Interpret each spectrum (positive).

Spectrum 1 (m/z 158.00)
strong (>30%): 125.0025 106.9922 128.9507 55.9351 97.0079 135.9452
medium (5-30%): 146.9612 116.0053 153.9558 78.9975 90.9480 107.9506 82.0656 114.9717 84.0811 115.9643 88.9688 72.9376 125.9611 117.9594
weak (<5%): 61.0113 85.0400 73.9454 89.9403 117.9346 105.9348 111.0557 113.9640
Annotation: Reads as inorganic or metal-containing ion. Observed at 104 s.

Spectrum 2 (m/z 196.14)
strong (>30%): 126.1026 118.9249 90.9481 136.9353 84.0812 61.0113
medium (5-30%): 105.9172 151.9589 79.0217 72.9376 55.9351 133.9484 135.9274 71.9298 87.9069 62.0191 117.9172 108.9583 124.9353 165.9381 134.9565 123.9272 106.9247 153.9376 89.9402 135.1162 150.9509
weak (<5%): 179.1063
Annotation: Formula: undetermined. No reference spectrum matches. Observed at 104 s.

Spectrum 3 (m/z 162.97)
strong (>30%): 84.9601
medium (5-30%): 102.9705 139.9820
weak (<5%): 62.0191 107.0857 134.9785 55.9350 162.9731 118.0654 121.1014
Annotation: Reads as inorganic or metal-containing ion. Observed at 103 s.

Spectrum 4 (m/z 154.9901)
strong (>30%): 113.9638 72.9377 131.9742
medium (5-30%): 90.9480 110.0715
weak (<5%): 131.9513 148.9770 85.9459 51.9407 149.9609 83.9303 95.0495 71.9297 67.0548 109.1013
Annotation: Reads as inorganic or metal-containing ion. Observed at 104 s.

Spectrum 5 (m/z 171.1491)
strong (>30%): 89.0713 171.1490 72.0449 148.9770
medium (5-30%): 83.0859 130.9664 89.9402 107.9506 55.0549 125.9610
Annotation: By mass alone: 89.0713 C3H9N2O+, 83.0859 C6H11+, 72.0449 C3H6NO+. Formula: undetermined. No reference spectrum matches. Observed at 104 s.

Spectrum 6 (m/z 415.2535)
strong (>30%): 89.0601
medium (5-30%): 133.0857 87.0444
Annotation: By mass alone: 89.0601 C4H9O2+, 87.0444 C4H7O2+. Formula: undetermined. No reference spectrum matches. Observed at 102 s.

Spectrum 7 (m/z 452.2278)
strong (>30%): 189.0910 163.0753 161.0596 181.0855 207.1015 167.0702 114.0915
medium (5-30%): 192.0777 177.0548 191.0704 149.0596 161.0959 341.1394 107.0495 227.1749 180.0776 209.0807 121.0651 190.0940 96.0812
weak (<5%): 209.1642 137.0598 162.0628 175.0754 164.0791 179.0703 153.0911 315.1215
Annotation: By mass alone: 161.0959 C11H13O+, 121.0651 C8H9O+, 114.0915 C6H12NO+, 107.0495 C7H7O+, 96.0812 C6H10N+. Formula: undetermined. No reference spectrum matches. Observed at 102 s.

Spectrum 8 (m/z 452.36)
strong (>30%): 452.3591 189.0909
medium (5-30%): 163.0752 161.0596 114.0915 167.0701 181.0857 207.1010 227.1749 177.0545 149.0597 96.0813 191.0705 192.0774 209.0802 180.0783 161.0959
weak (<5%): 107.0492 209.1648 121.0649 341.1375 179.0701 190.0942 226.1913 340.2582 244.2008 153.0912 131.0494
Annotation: By mass alone: 161.0959 C11H13O+, 121.0649 C8H9O+, 114.0915 C6H12NO+, 107.0492 C7H7O+, 96.0813 C6H10N+. Formula: undetermined. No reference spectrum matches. Observed at 102 s.

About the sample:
Organism: Euphorbiaceae
MS platform: Q-Exactive Plus
Preparation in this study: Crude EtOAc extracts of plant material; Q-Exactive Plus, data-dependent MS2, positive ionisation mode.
Material: plant crude extract
Extract: ethyl acetate
Method: Q-Exactive Plus, ddMS2, positive mode
Setting: New Caledonia
Study: New Caledonian Euphorbiaceae part1
